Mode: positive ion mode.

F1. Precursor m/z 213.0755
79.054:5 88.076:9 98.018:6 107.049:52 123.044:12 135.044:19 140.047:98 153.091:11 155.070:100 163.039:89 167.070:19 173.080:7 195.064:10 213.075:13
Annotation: Likely Danielone, COc1cc(C(=O)CO)cc(OC)c1O (C10H12O5, [M+H]+). Eluted at 1.8 min.
Possible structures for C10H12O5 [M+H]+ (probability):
  0.75 Danielone, COc1cc(C(=O)CO)cc(OC)c1O
  0.25 none of these
Assigned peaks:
  79.054 C6H7+
  107.049 C7H7O+
  123.044 C7H7O2+ (loss of C3H6O3)
  135.044 C8H7O2+ methylenedioxybenzyl or methoxybenzoyl
  140.047 C7H8O3+•
  155.070 C8H11O3+ (*c1cc(OC)c(O)c(OC)c1)
  163.039 C9H7O3+ (loss of CH6O2)
  167.070 C9H11O3+ (loss of CH2O2)
  195.064 C10H11O4+ (loss of H2O)
  213.075 C10H13O5+ precursor

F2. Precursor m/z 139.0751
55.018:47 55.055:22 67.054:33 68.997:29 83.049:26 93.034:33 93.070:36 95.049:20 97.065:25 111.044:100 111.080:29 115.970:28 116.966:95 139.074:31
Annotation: Ion C8H11O2+, likely [M+H]+ of C8H10O2; structure open. Eluted at 1.8 min.
Assigned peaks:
  55.018 C3H3O+ (loss of C5H8O)
  55.055 C4H7+ (loss of C4H4O2)
  67.054 C5H7+ (loss of C3H4O2)
  68.997 C3HO2+ (loss of C5H10)
  83.049 C5H7O+ (loss of C3H4O)
  93.034 C6H5O+ (loss of C2H6O)
  93.070 C7H9+ (loss of CH2O2)
  95.049 C6H7O+ (loss of C2H4O)
  97.065 C6H9O+ (loss of C2H2O)
  111.044 C6H7O2+ (loss of C2H4)
  111.080 C7H11O+ (loss of CO)
  139.074 C8H11O2+ precursor

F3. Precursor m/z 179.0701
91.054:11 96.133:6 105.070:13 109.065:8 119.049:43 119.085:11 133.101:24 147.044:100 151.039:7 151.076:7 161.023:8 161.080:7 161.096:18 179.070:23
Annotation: [M+H]+ of C10H10O3; a weak lead is Methyl 4-hydroxycinnamate, COC(=O)C=Cc1ccc(O)cc1 or something close to it. Eluted at 1.8 min.
Possible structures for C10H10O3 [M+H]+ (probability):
  0.39 Methyl 4-hydroxycinnamate, COC(=O)C=Cc1ccc(O)cc1
  0.07 Coniferyl aldehyde, COc1cc(C=CC=O)ccc1O
  0.54 none of these
Assigned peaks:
  91.054 C7H7+ (loss of C3H4O3)
  105.070 C8H9+ (loss of C2H2O3)
  109.065 C7H9O+ (loss of C3H2O2)
  119.049 C8H7O+ (loss of C2H4O2)
  147.044 C9H7O2+ (loss of CH4O)
  151.039 C8H7O3+ (loss of C2H4)
  151.076 C9H11O2+ (loss of CO)
  179.070 C10H11O3+ precursor

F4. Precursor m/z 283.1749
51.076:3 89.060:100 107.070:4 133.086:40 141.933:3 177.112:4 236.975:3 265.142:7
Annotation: Likely Hexaethylene glycol, OCCOCCOCCOCCOCCOCCO (C12H26O7, [M+H]+). Class: Organooxygen compounds. Eluted at 1.8 min.
Possible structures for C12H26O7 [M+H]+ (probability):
  0.82 Hexaethylene glycol, OCCOCCOCCOCCOCCOCCO
  0.18 none of these
Assigned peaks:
  89.060 C4H9O2+ (*CCOCCO)
  133.086 C6H13O3+ (*CCOCCOCCO)

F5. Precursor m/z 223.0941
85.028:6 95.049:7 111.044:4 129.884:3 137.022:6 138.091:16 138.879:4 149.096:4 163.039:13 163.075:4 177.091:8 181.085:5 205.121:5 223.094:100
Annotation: Ion formula probably C10H16NaO4+. Another ion of the same compound would help confirm this. Eluted at 1.9 min.

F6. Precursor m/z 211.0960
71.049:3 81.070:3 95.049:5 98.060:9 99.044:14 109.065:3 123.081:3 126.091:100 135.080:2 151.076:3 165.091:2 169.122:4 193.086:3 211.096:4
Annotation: Ion formula probably C11H15O4+. A better scan would help confirm this. Much of the strong signal is not assigned to this ion. Eluted at 1.9 min.

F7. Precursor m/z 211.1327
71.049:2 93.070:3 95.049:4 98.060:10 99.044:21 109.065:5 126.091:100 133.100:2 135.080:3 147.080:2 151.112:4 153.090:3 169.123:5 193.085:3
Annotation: Ion C12H19O3+, likely [M+H]+ of C12H18O3; structure open. Eluted at 1.9 min.

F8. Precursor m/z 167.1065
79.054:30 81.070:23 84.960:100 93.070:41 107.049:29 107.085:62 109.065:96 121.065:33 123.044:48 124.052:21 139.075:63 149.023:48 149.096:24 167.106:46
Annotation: Ion C10H15O2+, likely [M+H]+ of C10H14O2; structure open. Eluted at 1.9 min.
Assigned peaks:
  79.054 C6H7+ (loss of C4H8O2)
  81.070 C6H9+ (loss of C4H6O2)
  93.070 C7H9+ (loss of C3H6O2)
  107.049 C7H7O+ (loss of C3H8O)
  107.085 C8H11+ (loss of C2H4O2)
  109.065 C7H9O+ (loss of C3H6O)
  121.065 C8H9O+ (loss of C2H6O)
  123.044 C7H7O2+ (loss of C3H8)
  124.052 C7H8O2+•
  139.075 C8H11O2+ (loss of C2H4)
  149.096 C10H13O+ (loss of H2O)
  167.106 C10H15O2+ precursor

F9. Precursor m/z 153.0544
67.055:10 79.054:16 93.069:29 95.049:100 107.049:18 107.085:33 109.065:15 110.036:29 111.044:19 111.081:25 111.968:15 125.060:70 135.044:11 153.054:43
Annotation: Ion C8H9O3+, likely [M+H]+ of C8H8O3; structure open. Eluted at 1.9 min.
Possible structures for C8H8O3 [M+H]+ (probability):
  0.17 Vanillin, COc1cc(C=O)ccc1O
  0.08 2-Hydroxy-5-methoxybenzaldehyde, COc1ccc(O)c(C=O)c1
  0.05 Ortho-Vanillin, COc1cccc(C=O)c1O
  0.04 2-hydroxy-4-methoxybenzaldehyde, COc1ccc(C=O)c(O)c1
  0.66 none of these
Assigned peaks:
  67.055 C5H7+ (loss of C3H2O3)
  79.054 C6H7+ (loss of C2H2O3)
  95.049 C6H7O+ (loss of C2H2O2)
  107.049 C7H7O+ (loss of CH2O2)
  109.065 C7H9O+ (loss of CO2)
  110.036 C6H6O2+•
  111.044 C6H7O2+ (loss of C2H2O)
  125.060 C7H9O2+ (loss of CO)
  135.044 C8H7O2+ (loss of H2O)
  153.054 C8H9O3+ precursor

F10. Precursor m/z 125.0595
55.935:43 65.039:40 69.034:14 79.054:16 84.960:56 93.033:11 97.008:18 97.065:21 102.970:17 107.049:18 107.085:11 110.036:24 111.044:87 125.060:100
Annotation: Ion C7H9O2+, likely [M+H]+ of C7H8O2; structure open. Eluted at 1.9 min.
Possible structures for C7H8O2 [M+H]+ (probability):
  0.11 Guaiacol, COc1ccccc1O
  0.05 3-methoxyphenol, COc1cccc(O)c1
  0.04 4-Methoxyphenol, COc1ccc(O)cc1
  0.03 Methylhydroquinone, Cc1cc(O)ccc1O
  0.77 none of these
Assigned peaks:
  65.039 C5H5+ (loss of C2H4O2)
  69.034 C4H5O+ (loss of C3H4O)
  79.054 C6H7+ (loss of CH2O2)
  93.033 C6H5O+ (loss of CH4O)
  97.065 C6H9O+ (loss of CO)
  107.049 C7H7O+ (loss of H2O)
  110.036 C6H6O2+•
  111.044 C6H7O2+ (loss of CH2)
  125.060 C7H9O2+ precursor

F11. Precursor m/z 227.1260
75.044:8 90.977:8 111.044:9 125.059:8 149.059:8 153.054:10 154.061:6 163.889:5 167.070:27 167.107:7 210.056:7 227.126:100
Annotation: Small ions: 167.070 C9H11O3+, 154.061 C6H8N3O2+, 75.044 C3H7O2+. Eluted at 2.0 min.

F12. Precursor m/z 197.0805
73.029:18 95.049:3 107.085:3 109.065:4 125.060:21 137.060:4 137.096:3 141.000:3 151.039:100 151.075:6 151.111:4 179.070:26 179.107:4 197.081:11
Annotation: Tentatively beta-Hydroxypropiovanillone, COc1cc(C(=O)CCO)ccc1O (C10H12O4, [M+H]+). Class: Organooxygen compounds. Eluted at 2.0 min.
Possible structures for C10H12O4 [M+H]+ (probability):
  0.57 beta-Hydroxypropiovanillone, COc1cc(C(=O)CCO)ccc1O
  0.03 3-hydroxy-1-(3-hydroxy-4-methoxyphenyl)propan-1-one, COc1ccc(C(=O)CCO)cc1O
  0.40 none of these
Assigned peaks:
  73.029 C3H5O2+
  125.060 C7H9O2+ (loss of C3H4O2)
  151.039 C8H7O3+ (loss of C2H6O)
  151.075 C9H11O2+ (loss of CH2O2)
  179.070 C10H11O3+ (loss of H2O)
  197.081 C10H13O4+ precursor

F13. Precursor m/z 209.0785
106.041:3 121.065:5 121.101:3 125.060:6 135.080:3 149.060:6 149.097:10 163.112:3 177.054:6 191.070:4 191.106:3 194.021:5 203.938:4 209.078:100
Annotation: Ion formula C9H14NaO4+; adduct and structure open. Another ion of the same compound would help confirm this. Eluted at 2.1 min.
Assigned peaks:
  106.041 C7H6O+•
  121.065 C8H9O+ (loss of CH5NaO3)
  125.060 C7H9O2+ (loss of C2H5NaO2)
  135.080 C9H11O+ (loss of H3NaO3)
  149.060 C9H9O2+ (loss of H5NaO2)
  209.078 C9H14NaO4+ precursor

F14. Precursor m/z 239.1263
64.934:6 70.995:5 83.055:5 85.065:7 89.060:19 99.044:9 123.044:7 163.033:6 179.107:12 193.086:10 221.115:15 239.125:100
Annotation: Ion formula probably C11H20NaO4+. A better scan would help confirm this. Eluted at 2.1 min.
Assigned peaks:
  85.065 C5H9O+
  89.060 C4H9O2+
  99.044 C5H7O2+
  123.044 C7H7O2+
  179.107 C11H15O2+ (loss of H5NaO2)
  221.115 C11H18NaO3+ (loss of H2O)
  239.125 C11H20NaO4+ precursor

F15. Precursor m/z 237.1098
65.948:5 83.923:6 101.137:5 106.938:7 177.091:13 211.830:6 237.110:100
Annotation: Ion formula probably C11H18NaO4+. Another ion of the same compound would help confirm this. Eluted at 2.1 min.

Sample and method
Instrument: Q Exactive
Method: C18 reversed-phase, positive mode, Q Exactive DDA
Run type: blank
Data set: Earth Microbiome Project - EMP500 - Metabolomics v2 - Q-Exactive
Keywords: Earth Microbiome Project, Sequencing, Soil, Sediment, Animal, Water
